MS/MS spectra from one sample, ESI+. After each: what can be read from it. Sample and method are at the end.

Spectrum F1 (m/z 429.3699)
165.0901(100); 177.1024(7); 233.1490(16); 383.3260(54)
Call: Ion formula probably C29H49O2+. This scan alone may not settle the call. RT 511 s.

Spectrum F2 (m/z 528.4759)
100.1122(16) "C6H14N+"; 165.0908(100) "C10H13O2+"; 205.1251(6)
Call: Ion formula probably C35H62NO2+. Class: Prenol lipids. Estimated probability 0.75. RT 514 s.

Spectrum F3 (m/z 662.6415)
278.2841(39) "C19H36N+"; 296.2931(7); 626.6188(11); 644.6309(100) "C43H82NO2+ (H2O lost)"; 662.6373(24)
Call: Tentatively the lipid Cer 43:2;O2 (C43H83NO3, [M+H]+). Estimated probability 0.59. RT 520 s.

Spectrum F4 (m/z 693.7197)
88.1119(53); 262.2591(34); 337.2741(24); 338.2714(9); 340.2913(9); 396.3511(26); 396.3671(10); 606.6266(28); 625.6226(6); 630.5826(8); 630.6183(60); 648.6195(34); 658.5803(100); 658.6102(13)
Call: Reads as inorganic or metal-containing ion. This scan alone may not settle the call. Estimated probability 0.78. RT 520 s.

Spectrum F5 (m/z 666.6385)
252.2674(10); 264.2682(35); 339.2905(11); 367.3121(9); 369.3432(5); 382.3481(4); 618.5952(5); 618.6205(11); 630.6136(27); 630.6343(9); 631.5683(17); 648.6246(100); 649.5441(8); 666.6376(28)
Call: Ion formula probably C42H84NO4+. This ion alone may not settle the call. RT 524 s.

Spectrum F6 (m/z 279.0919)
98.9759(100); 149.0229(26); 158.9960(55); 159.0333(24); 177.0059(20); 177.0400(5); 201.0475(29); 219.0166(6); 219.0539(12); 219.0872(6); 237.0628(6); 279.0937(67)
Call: The ion is C18H16OP+. Much of the strong signal is not assigned to this ion. RT 526 s.

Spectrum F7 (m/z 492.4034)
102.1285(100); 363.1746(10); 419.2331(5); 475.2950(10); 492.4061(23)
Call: Fragments with one fitting formula: 102.1285 C6H16N+. Candidate ion formulas, none certain: C30H54NO4+ (score 0.43, explains 43%). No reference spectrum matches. RT 527 s.

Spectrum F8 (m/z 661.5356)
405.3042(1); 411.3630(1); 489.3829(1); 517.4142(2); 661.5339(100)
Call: Ion formula probably C39H74NaO6+. This scan alone may not settle the call. RT 528 s.

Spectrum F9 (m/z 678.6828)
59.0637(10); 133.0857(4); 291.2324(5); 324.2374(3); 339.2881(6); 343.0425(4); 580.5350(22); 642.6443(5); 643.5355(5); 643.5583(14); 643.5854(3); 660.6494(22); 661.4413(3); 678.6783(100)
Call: Reads as inorganic or metal-containing ion. Estimated probability 0.80. RT 532 s.

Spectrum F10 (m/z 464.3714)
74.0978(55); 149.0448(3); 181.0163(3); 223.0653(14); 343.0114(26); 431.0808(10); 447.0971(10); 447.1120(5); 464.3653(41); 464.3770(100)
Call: Ion formula probably C28H50NO4+. This scan alone may not settle the call. RT 534 s.

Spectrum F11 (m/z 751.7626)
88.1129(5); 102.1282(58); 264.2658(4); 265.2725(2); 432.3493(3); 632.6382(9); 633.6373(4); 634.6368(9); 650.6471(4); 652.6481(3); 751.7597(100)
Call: Fragments with one fitting formula: 102.1282 C6H16N+, 88.1129 C5H14N+. Candidate ion formulas, none certain: C48H99N2O3+ (score 0.26, explains 49%). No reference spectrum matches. RT 536 s.

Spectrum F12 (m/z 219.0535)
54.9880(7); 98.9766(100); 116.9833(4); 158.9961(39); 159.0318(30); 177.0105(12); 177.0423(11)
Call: Reads as metal adduct ion. Estimated probability 0.60. RT 537 s.

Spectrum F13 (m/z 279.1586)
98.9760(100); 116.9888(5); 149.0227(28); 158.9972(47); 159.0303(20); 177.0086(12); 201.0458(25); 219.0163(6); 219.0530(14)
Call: Probably not a sample metabolite as such: calcium adduct ion, CaC10H27N2O4+. Estimated probability 0.73. RT 538 s.

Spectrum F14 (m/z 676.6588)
262.2534(7) "C18H32N+"; 264.2673(22) "C18H34N+"; 290.2776(7); 292.2992(16) "C20H38N+"; 308.3065(5); 310.3096(9) "C20H40NO+"; 640.6288(16); 656.6407(5); 656.6597(5); 658.6482(100) "C44H84NO2+ (H2O lost)"
Call: Tentatively the lipid Cer 44:2;O2 (C44H85NO3, [M+H]+). Estimated probability 0.97. RT 538 s.

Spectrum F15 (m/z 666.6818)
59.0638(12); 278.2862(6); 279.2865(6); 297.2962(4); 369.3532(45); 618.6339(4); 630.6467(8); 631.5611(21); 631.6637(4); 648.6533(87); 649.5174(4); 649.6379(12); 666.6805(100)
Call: Reads as inorganic or metal-containing ion. This scan alone may not settle the call. Estimated probability 0.59. RT 540 s.

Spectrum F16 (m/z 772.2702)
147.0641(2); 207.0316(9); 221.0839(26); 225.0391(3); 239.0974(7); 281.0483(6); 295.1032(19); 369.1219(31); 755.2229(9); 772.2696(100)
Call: Reads as siloxane background ion. This scan alone may not settle the call. Estimated probability 0.93. RT 548 s.

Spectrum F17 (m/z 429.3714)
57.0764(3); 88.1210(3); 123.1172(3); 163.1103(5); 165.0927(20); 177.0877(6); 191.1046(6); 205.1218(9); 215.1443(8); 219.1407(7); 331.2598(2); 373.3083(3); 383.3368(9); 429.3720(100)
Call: The ion is C29H49O2+. This scan alone may not settle the call. RT 550 s.

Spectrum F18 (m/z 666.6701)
298.3110(6) "C19H40NO+"; 368.3878(5) "C24H50NO+"; 369.3505(4); 630.6479(5); 648.6626(86) "C43H86NO2+ (H2O lost)"; 666.6721(100) "C43H88NO3+ (precursor)"
Call: Likely formula C43H87NO3 ([M+H]+, ion C43H88NO3+). This scan alone may not settle the call. Estimated probability 0.77. RT 552 s.

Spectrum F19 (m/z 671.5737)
147.1146(4); 161.1364(7); 189.1645(6) "C14H21+"; 285.2357(6); 303.2321(9) "C20H31O2+"; 341.3077(5); 367.3395(7); 369.3516(100) "C27H45+"; 636.6074(21); 671.5791(100) "C47H75O2+ (precursor)"
Call: Tentatively the lipid CE 20:5 (C47H74O2, [M+H]+). This scan alone may not settle the call. Estimated probability 0.50. RT 557 s.

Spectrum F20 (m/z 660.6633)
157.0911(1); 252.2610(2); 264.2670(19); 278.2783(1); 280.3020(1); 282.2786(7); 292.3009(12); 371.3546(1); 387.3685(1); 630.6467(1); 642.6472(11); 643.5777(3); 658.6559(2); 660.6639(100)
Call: The ion is C44H86NO2+. This scan alone may not settle the call. RT 560 s.

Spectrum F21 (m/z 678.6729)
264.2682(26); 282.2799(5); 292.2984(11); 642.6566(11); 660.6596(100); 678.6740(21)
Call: The ion is C44H88NO3+. RT 561 s.

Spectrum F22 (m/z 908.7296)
311.2581(2) "C19H35O3+"; 337.2725(3) "C21H37O3+"; 573.4846(5); 575.4949(1); 587.4410(2); 597.4865(27) "C39H65O4+"; 599.5021(19) "C39H67O4+"; 601.5207(10) "C39H69O4+"; 611.4686(3) "C39H63O5+"; 621.4859(7) "C41H65O4+"; 623.4958(5) "C40H65NO4+•"; 873.6736(2); 891.7028(11) "C57H95O7+ (NH3 lost)"; 908.7335(100) "C57H98NO7+ (precursor)"
Call: Likely formula C57H94O7 ([M+NH4]+, ion C57H98NO7+). Class: Glycerolipids. Estimated probability 0.95. RT 569 s.

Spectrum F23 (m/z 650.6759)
268.2969(7); 282.3156(18) "C19H40N+"; 296.3335(4) "C20H42N+"; 300.3237(4); 354.3646(4); 368.3878(9) "C24H50NO+"; 382.4050(3) "C25H52NO+"; 563.3932(11); 570.4644(2); 632.6169(5); 632.6469(19); 632.6746(29) "C43H86NO+ (H2O lost)"; 632.7222(2); 650.6780(100) "C43H88NO2+ (precursor)"
Call: Ion formula probably C43H88NO2+. This scan alone may not settle the call. Estimated probability 0.80. RT 570 s.

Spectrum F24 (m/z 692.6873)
236.2419(4); 264.2736(15); 264.2878(7); 278.2968(10); 292.3005(25) "C20H38N+"; 292.3252(7); 369.3484(7); 613.2697(4); 656.6784(9); 674.6834(100) "C45H88NO2+ (H2O lost)"; 675.5793(18); 692.6976(21) "C45H90NO3+ (precursor)"
Call: Probably Cer 45:1;O2, C45H89NO3, as [M+H]+. This scan alone may not settle the call. Estimated probability 0.89. RT 570 s.

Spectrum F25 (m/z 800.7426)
184.0699(16); 264.2646(40); 372.3497(27) "C22H46NO3+"; 391.2829(38) "C24H39O4+"; 392.2898(60); 393.2876(15) "C23H39NO4+•"; 393.3066(15); 502.4962(34) "C34H64NO+"; 518.4991(21); 520.5112(100) "C34H66NO2+"; 544.4983(23); 782.5428(25); 782.7050(32); 782.7446(72) "C52H96NO3+ (H2O lost)"
Call: Likely formula C52H97NO4 ([M+H]+, ion C52H98NO4+). This scan alone may not settle the call. Estimated probability 0.80. RT 571 s.
Structure candidates for C52H97NO4 [M+H]+, most likely first: CCCCCC=CCC=CCCCCCCCC(=O)OCC(NC(=O)CCCCCCCCCCCCCCC)C(O)C=CCCCCCCCCCCCCC (in silico), p=12% | not listed, p=88%

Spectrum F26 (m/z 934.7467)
88.1139(2); 337.2727(4) "C21H37O3+"; 339.2877(4) "C21H39O3+"; 599.5040(3) "C39H67O4+"; 613.4824(5) "C39H65O5+"; 615.4791(2) "C42H63O3+"; 615.4946(4); 621.4950(3); 623.5015(46) "C41H67O4+"; 625.5166(17) "C41H69O4+"; 647.5005(5) "C43H67O4+"; 749.4164(2); 917.7250(10) "C59H97O7+ (NH3 lost)"; 934.7489(100) "C59H100NO7+ (precursor)"
Call: Likely formula C59H96O7 ([M+NH4]+, ion C59H100NO7+). Class: Glycerolipids. Estimated probability 0.87. RT 577 s.

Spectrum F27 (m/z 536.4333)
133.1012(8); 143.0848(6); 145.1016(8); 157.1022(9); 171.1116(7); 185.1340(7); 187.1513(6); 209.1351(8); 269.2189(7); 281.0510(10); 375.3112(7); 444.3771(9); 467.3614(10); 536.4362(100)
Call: Fragments with one fitting formula: 157.1022 C12H13+, 145.1016 C11H13+, 133.1012 C10H13+. No formula scored well. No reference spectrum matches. RT 577 s.

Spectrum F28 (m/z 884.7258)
549.4864(7) "C35H65O4+"; 573.4874(37) "C37H65O4+"; 575.5030(44) "C37H67O4+"; 577.5132(7); 585.4471(3); 595.4929(3) "C36H67O6+"; 597.4969(6); 599.5057(5) "C39H67O4+"; 601.5173(5) "C39H69O4+"; 611.4623(5); 625.5043(4) "C37H69O7+"; 867.6838(5); 867.7057(16) "C55H95O7+ (NH3 lost)"; 884.7360(100) "C55H98NO7+ (precursor)"
Call: Ion formula probably C55H98NO7+. RT 578 s.

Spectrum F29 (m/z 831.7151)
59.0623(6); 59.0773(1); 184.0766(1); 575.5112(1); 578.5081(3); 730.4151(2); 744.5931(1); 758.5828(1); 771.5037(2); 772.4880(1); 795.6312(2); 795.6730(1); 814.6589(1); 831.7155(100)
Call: Ion formula probably C51H95N2O6+. This ion alone may not settle the call. RT 581 s.

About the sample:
Organism: Homo sapiens
Run details: material: plasma; time: visit 4; clinical group: metabolic syndrome
Project: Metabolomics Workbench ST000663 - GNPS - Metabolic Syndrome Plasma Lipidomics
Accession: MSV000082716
